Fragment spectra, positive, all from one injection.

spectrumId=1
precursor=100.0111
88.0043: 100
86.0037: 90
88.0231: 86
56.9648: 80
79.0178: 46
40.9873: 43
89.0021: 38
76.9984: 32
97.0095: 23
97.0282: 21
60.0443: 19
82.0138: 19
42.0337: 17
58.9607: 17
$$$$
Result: No annotation.

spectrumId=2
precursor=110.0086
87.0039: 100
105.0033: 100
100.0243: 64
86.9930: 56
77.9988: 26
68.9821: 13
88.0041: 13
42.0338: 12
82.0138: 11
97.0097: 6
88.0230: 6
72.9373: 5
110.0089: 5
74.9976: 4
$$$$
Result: Likely magnesium adduct ion: MgC3H4NO2+. (p = 0.96).

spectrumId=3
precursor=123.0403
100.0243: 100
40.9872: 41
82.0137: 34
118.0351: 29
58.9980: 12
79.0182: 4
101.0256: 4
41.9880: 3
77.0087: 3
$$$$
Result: Likely magnesium adduct ion: MgC4H7N2O+. (p = 0.87).
